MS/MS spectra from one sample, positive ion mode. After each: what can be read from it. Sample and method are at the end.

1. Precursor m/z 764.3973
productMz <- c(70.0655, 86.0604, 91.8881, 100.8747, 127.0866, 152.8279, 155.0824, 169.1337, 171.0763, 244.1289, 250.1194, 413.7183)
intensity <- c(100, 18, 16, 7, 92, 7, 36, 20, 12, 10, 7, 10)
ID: Best ion formula, uncertain: C34H54N9O11+. Observed at 134 s.
Peak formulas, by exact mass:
250.1194 C12H16N3O3+
244.1289 C10H18N3O4+
171.0763 C7H11N2O3+
169.1337 C9H17N2O+
155.0824 C7H11N2O2+
127.0866 C6H11N2O+
86.0604 C4H8NO+
70.0655 C4H8N+

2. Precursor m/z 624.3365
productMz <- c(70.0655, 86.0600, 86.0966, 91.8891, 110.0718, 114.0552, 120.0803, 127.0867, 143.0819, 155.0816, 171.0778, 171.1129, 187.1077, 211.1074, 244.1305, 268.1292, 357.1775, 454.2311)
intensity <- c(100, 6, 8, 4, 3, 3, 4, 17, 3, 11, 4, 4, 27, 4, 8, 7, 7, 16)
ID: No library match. Ranked ion formulas (unconfirmed): C28H46N7O9+, score 0.08. Small ions: 155.0816 C7H11N2O2+, 127.0867 C6H11N2O+, 86.0966 C5H12N+, 86.0600 C4H8NO+, 70.0655 C4H8N+. Commonly read as 70.0655 (proline immonium), though other structures fit. Observed at 135 s.

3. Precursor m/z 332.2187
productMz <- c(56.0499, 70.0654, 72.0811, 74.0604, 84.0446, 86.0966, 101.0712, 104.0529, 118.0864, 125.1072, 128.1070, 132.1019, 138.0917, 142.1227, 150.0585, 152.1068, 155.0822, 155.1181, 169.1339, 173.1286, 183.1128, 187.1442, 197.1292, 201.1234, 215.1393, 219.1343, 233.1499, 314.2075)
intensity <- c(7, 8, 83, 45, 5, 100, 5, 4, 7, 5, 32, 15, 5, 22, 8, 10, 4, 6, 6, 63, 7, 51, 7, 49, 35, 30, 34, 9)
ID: Ion C15H30N3O5+, likely [M+H]+ of C15H29N3O5; structure open. Likely class: Polypeptides. Observed at 132 s.
Possible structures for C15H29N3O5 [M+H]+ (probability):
Leu-Thr-Val, CC(C)CC(N)C(=O)NC(C(=O)NC(C(=O)O)C(C)C)C(C)O (0.07)
Val-Thr-Leu, CC(C)CC(NC(=O)C(NC(=O)C(N)C(C)C)C(C)O)C(=O)O (0.07)
something else (0.86)
Peak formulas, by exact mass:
314.2075 C15H28N3O4+ loss of H2O
233.1499 C10H21N2O4+ loss of C5H9NO
219.1343 C9H19N2O4+
215.1393 C10H19N2O3+
201.1234 C9H17N2O3+
197.1292 C10H17N2O2+
187.1442 C9H19N2O2+
183.1128 C9H15N2O2+
173.1286 C8H17N2O2+
169.1339 C9H17N2O+
155.1181 C8H15N2O+
155.0822 C7H11N2O2+
152.1068 C9H14NO+
142.1227 C8H16NO+
138.0917 C8H12NO+
132.1019 C6H14NO2+
128.1070 C7H14NO+
125.1072 C7H13N2+
118.0864 C5H12NO2+
101.0712 C4H9N2O+
86.0966 C5H12N+
84.0446 C4H6NO+
74.0604 C3H8NO+
72.0811 C4H10N+
70.0654 C4H8N+
56.0499 C3H6N+

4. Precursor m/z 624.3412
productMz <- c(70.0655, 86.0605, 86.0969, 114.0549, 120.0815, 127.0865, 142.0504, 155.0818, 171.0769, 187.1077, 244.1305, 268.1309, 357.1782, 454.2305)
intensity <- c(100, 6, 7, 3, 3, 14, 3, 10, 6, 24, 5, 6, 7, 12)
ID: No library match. No confident formula. Small ions: 171.0769 C7H11N2O3+, 155.0818 C7H11N2O2+, 127.0865 C6H11N2O+, 86.0969 C5H12N+, 86.0605 C4H8NO+, 70.0655 C4H8N+. Commonly read as 70.0655 (proline immonium), though other structures fit. Observed at 128 s.

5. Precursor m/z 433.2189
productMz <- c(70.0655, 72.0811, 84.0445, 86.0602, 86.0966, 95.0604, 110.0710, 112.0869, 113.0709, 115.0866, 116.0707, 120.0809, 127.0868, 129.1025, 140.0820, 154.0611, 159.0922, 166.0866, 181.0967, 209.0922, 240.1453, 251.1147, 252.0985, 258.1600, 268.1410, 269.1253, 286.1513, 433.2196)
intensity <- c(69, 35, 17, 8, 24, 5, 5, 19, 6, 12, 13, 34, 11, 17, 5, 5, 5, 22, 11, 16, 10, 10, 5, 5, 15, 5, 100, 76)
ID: Ion C20H29N6O5+, likely [M+H]+ of C20H28N6O5; structure open. Observed at 133 s.
Possible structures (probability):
N=C(N)NCCCC(NC(=O)C1CCC(=O)N1)C(=O)NC(Cc1ccccc1)C(=O)O as [M+H]+ (in silico) (0.16)
Glu-Arg-Phe, NC(N)=NCCCC(NC(=O)C(N)CCC(=O)O)C(=O)NC(Cc1ccccc1)C(=O)O as [M+H-H2O]+ (0.05)
something else (0.79)
Peak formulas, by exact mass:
433.2196 C20H29N6O5+ (precursor)
286.1513 C11H20N5O4+
269.1253 C11H17N4O4+
268.1410 C11H18N5O3+
258.1600 C15H20N3O+
252.0985 C11H14N3O4+
251.1147 C11H15N4O3+
240.1453 C10H18N5O2+
209.0922 C10H13N2O3+
181.0967 C9H13N2O2+
166.0866 C9H12NO2+
159.0922 C10H11N2+
154.0611 C6H8N3O2+
140.0820 C6H10N3O+
129.1025 C6H13N2O+
127.0868 C6H11N2O+
120.0809 C8H10N+
116.0707 C5H10NO2+
115.0866 C5H11N2O+
113.0709 C5H9N2O+
112.0869 C5H10N3+
110.0710 C5H8N3+
95.0604 C5H7N2+
86.0966 C5H12N+
86.0602 C4H8NO+
84.0445 C4H6NO+
72.0811 C4H10N+
70.0655 C4H8N+

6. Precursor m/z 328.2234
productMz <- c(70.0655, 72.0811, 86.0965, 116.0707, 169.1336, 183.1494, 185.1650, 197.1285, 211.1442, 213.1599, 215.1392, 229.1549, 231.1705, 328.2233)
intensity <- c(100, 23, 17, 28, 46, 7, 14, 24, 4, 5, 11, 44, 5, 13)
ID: Tentatively Diprotin B, CC(C)CC(NC(=O)C1CCCN1C(=O)C(N)C(C)C)C(=O)O or a related isomer (C16H29N3O4, [M+H]+). Observed at 134 s.
Possible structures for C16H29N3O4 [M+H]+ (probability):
Diprotin B, CC(C)CC(NC(=O)C1CCCN1C(=O)C(N)C(C)C)C(=O)O (0.30)
CCC(C)C(NC(=O)C1CCCN1C(=O)C(N)C(C)C)C(=O)O (0.11)
something else (0.59)
Peak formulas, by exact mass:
328.2233 C16H30N3O4+ (precursor)
231.1705 C11H23N2O3+ loss of C5H7NO
229.1549 C11H21N2O3+ loss of C5H9NO
215.1392 C10H19N2O3+
213.1599 C11H21N2O2+
197.1285 C10H17N2O2+
185.1650 C10H21N2O+
183.1494 C10H19N2O+
169.1336 C9H17N2O+
116.0707 C5H10NO2+
86.0965 C5H12N+
72.0811 C4H10N+
70.0655 C4H8N+

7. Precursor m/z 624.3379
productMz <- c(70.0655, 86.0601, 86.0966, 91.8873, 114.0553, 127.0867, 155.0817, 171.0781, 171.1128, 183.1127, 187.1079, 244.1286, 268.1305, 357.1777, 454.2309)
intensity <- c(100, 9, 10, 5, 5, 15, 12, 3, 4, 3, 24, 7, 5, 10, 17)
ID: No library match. Ranked ion formulas (unconfirmed): C28H51KN5O8+, score 0.09. Small ions: 155.0817 C7H11N2O2+, 127.0867 C6H11N2O+, 86.0966 C5H12N+, 86.0601 C4H8NO+, 70.0655 C4H8N+. Commonly read as 70.0655 (proline immonium), though other structures fit. Observed at 130 s.

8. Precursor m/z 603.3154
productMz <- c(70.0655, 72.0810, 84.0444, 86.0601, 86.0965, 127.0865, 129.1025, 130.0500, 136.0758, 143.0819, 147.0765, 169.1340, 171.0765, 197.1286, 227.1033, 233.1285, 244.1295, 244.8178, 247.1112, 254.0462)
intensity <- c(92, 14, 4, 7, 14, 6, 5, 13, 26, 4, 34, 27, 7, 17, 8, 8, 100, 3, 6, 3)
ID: [M+H]+ of C29H42N6O8; probably CC(C)C(N)C(=O)N1CCCC1C(=O)NC(Cc1ccc(O)cc1)C(=O)N1CCCC1C(=O)NC(CCC(N)=O)C(=O)O or a near isomer. Observed at 131 s.
Possible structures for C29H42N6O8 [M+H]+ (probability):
CC(C)C(N)C(=O)N1CCCC1C(=O)NC(Cc1ccc(O)cc1)C(=O)N1CCCC1C(=O)NC(CCC(N)=O)C(=O)O (0.76)
something else (0.24)
Peak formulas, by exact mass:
247.1112 C18H15O+
244.1295 C10H18N3O4+
233.1285 C13H17N2O2+
197.1286 C10H17N2O2+
171.0765 C7H11N2O3+
169.1340 C9H17N2O+
147.0765 C5H11N2O3+
136.0758 C8H10NO+
130.0500 C5H8NO3+
129.1025 C6H13N2O+
127.0865 C6H11N2O+
86.0965 C5H12N+
86.0601 C4H8NO+
72.0810 C4H10N+
70.0655 C4H8N+

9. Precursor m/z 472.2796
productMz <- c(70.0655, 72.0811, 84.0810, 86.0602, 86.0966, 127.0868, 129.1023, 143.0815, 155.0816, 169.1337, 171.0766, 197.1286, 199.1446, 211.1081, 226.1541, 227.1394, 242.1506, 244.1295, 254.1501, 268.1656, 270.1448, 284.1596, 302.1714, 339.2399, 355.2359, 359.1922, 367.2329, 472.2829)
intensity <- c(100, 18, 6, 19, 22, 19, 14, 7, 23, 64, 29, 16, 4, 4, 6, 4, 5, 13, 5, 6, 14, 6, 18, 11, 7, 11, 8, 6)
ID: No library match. No confident formula. Small ions: 171.0766 C7H11N2O3+, 169.1337 C9H17N2O+, 155.0816 C7H11N2O2+, 143.0815 C6H11N2O2+, 129.1023 C6H13N2O+, 127.0868 C6H11N2O+, 86.0966 C5H12N+, 86.0602 C4H8NO+, 84.0810 C5H10N+, 72.0811 C4H10N+, 70.0655 C4H8N+. Commonly read as 86.0966 (leucine or isoleucine immonium), 70.0655 (proline immonium), though other structures fit. Observed at 132 s.

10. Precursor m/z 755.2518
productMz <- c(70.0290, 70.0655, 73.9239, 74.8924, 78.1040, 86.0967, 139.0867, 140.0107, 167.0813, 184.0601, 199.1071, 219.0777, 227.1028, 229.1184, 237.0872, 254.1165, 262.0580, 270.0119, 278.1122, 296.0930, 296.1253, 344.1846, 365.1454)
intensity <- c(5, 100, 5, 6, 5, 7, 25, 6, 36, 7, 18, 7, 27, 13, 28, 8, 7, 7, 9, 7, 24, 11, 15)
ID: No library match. No confident formula. Small ions: 167.0813 C8H11N2O2+, 139.0867 C7H11N2O+, 86.0967 C5H12N+, 70.0655 C4H8N+. Commonly read as 70.0655 (proline immonium), though other structures fit. Observed at 130 s.

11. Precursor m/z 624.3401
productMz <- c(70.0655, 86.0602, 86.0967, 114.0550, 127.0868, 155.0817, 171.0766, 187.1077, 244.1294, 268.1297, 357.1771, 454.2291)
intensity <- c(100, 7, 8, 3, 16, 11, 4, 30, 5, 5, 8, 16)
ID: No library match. No confident formula. Small ions: 155.0817 C7H11N2O2+, 127.0868 C6H11N2O+, 86.0967 C5H12N+, 86.0602 C4H8NO+, 70.0655 C4H8N+. Commonly read as 70.0655 (proline immonium), though other structures fit. Observed at 136 s.

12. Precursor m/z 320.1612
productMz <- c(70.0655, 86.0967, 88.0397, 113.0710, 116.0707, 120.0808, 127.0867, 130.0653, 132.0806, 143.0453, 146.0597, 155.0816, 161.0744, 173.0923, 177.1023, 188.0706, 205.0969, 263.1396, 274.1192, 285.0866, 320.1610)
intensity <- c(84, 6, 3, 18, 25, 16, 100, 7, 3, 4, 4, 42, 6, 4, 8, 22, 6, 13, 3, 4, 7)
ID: Tentatively Gly-Phe-Pro, NCC(=O)NC(Cc1ccccc1)C(=O)N1CCCC1C(=O)O or a related isomer (C16H21N3O4, [M+H]+). Observed at 135 s.
Possible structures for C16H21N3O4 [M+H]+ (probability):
Gly-Phe-Pro, NCC(=O)NC(Cc1ccccc1)C(=O)N1CCCC1C(=O)O (0.34)
Gly-Pro-Phe, NCC(=O)N1CCCC1C(=O)NC(Cc1ccccc1)C(=O)O (0.15)
something else (0.51)
Peak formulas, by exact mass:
320.1610 C16H22N3O4+ (precursor)
263.1396 C14H19N2O3+ loss of C2H3NO
205.0969 C11H13N2O2+
188.0706 C11H10NO2+
177.1023 C10H13N2O+
173.0923 C7H13N2O3+
155.0816 C7H11N2O2+
143.0453 C5H7N2O3+
130.0653 C9H8N+
127.0867 C6H11N2O+
120.0808 C8H10N+
116.0707 C5H10NO2+
113.0710 C5H9N2O+
86.0967 C5H12N+
70.0655 C4H8N+

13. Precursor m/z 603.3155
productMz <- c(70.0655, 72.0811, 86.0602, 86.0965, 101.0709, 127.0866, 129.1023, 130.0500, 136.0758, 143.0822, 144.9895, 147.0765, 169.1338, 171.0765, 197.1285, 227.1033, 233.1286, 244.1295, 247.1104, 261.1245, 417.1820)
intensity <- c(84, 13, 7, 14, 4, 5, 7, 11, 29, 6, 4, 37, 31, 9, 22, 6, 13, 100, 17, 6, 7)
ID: [M+H]+ of C29H42N6O8; probably CC(C)C(N)C(=O)N1CCCC1C(=O)NC(Cc1ccc(O)cc1)C(=O)N1CCCC1C(=O)NC(CCC(N)=O)C(=O)O or a near isomer. Observed at 136 s.
Possible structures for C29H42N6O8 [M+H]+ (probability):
CC(C)C(N)C(=O)N1CCCC1C(=O)NC(Cc1ccc(O)cc1)C(=O)N1CCCC1C(=O)NC(CCC(N)=O)C(=O)O (0.76)
something else (0.24)
Peak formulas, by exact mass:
261.1245 C14H17N2O3+
247.1104 C16H13N3+•
244.1295 C10H18N3O4+
233.1286 C13H17N2O2+
197.1285 C10H17N2O2+
171.0765 C7H11N2O3+
169.1338 C9H17N2O+
147.0765 C5H11N2O3+
143.0822 C6H11N2O2+
136.0758 C8H10NO+
130.0500 C5H8NO3+
129.1023 C6H13N2O+
127.0866 C6H11N2O+
101.0709 C4H9N2O+
86.0965 C5H12N+
86.0602 C4H8NO+
72.0811 C4H10N+
70.0655 C4H8N+

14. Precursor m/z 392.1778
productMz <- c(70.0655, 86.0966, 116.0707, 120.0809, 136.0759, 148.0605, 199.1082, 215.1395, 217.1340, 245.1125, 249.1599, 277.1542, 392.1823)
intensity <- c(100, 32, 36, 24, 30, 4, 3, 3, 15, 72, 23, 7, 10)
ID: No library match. No confident formula. Small ions: 136.0759 C8H10NO+, 120.0809 C8H10N+, 116.0707 C5H10NO2+, 86.0966 C5H12N+, 70.0655 C4H8N+. Commonly read as 136.0759 (tyrosine immonium), 120.0809 (phenylalanine immonium), 86.0966 (leucine or isoleucine immonium), though other structures fit. Observed at 131 s.

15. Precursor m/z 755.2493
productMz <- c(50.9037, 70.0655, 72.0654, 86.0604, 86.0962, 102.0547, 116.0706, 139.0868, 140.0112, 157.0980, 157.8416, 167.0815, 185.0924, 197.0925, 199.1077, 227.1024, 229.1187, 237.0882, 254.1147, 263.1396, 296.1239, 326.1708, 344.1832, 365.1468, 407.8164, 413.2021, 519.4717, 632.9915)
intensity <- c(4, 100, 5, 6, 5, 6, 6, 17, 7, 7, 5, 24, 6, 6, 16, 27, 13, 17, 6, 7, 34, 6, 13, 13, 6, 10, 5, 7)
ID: Best ion formula, uncertain: C27H44N6O17P+. Observed at 133 s.
Peak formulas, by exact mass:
326.1708 C15H24N3O5+
296.1239 C13H18N3O5+
263.1396 C14H19N2O3+
229.1187 C10H17N2O4+
197.0925 C9H13N2O3+
185.0924 C8H13N2O3+
157.0980 C7H13N2O2+
140.0112 C2H7NO4P+
139.0868 C7H11N2O+
116.0706 C5H10NO2+
102.0547 C4H8NO2+
86.0962 C5H12N+
86.0604 C4H8NO+
70.0655 C4H8N+

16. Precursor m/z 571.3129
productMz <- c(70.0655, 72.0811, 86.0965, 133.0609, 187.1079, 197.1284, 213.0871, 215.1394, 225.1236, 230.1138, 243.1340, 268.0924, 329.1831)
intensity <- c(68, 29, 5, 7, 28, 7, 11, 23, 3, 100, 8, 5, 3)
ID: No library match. Ranked ion formulas (unconfirmed): C30H43N4O7+, score 0.15. Small ions: 86.0965 C5H12N+, 72.0811 C4H10N+, 70.0655 C4H8N+. Commonly read as 70.0655 (proline immonium), though other structures fit. Observed at 132 s.

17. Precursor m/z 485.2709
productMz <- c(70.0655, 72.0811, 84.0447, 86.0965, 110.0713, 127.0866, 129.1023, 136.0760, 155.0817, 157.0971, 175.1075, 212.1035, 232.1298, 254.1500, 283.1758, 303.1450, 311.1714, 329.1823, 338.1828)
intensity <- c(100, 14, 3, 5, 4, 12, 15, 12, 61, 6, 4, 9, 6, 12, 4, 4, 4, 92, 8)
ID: Ion C21H37N6O7+, likely [M+H]+ of C21H36N6O7; structure open. Observed at 135 s.
Peak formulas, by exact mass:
338.1828 C15H24N5O4+
329.1823 C14H25N4O5+
311.1714 C14H23N4O4+
303.1450 C14H23O7+
254.1500 C12H20N3O3+
232.1298 C9H18N3O4+
212.1035 C9H14N3O3+
175.1075 C7H15N2O3+
157.0971 C7H13N2O2+
155.0817 C7H11N2O2+
136.0760 C8H10NO+
129.1023 C6H13N2O+
127.0866 C6H11N2O+
110.0713 C5H8N3+
86.0965 C5H12N+
72.0811 C4H10N+
70.0655 C4H8N+

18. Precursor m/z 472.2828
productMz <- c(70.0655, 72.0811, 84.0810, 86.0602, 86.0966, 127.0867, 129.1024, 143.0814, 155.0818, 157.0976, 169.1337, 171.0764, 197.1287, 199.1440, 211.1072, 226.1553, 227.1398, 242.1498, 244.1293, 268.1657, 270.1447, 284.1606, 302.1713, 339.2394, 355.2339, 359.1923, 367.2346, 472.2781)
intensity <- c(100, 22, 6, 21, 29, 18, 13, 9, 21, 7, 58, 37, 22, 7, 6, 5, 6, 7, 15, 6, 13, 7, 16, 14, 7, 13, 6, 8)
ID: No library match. No confident formula. Small ions: 171.0764 C7H11N2O3+, 169.1337 C9H17N2O+, 157.0976 C7H13N2O2+, 155.0818 C7H11N2O2+, 143.0814 C6H11N2O2+, 129.1024 C6H13N2O+, 127.0867 C6H11N2O+, 86.0966 C5H12N+, 86.0602 C4H8NO+, 84.0810 C5H10N+, 72.0811 C4H10N+, 70.0655 C4H8N+. Commonly read as 86.0966 (leucine or isoleucine immonium), 70.0655 (proline immonium), though other structures fit. Observed at 130 s.

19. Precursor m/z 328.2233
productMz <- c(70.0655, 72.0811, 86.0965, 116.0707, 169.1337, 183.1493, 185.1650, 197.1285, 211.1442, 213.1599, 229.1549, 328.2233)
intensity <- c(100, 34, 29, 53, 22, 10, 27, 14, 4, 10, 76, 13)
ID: Tentatively Diprotin B, CC(C)CC(NC(=O)C1CCCN1C(=O)C(N)C(C)C)C(=O)O or a related isomer (C16H29N3O4, [M+H]+). Observed at 129 s.
Possible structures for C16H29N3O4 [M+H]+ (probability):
Diprotin B, CC(C)CC(NC(=O)C1CCCN1C(=O)C(N)C(C)C)C(=O)O (0.30)
CCC(C)C(NC(=O)C1CCCN1C(=O)C(N)C(C)C)C(=O)O (0.11)
something else (0.59)
Peak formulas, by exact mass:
328.2233 C16H30N3O4+ (precursor)
229.1549 C11H21N2O3+ loss of C5H9NO
213.1599 C11H21N2O2+
211.1442 C11H19N2O2+
197.1285 C10H17N2O2+
185.1650 C10H21N2O+
183.1493 C10H19N2O+
169.1337 C9H17N2O+
116.0707 C5H10NO2+
86.0965 C5H12N+
72.0811 C4H10N+
70.0655 C4H8N+

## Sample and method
Sample origin: Bacteroides thetaiotaomicron
Mass spectrometer: Q Exactive
Preparation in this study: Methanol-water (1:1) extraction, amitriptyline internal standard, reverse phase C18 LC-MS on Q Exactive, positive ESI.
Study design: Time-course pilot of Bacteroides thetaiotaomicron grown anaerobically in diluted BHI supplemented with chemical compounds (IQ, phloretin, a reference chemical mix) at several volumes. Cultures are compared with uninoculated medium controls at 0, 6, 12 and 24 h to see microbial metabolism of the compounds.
Setting: anaerobic
Extract: methanol-water (1:1)
Treatment: reference chemical mix
Method: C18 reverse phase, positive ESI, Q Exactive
Medium: diluted BHI
Time: 24 h
Strain: VPI-5482
Dose: 100 uL
Material: culture supernatant
Title: Bacteroides thetaiotaomicron
Repository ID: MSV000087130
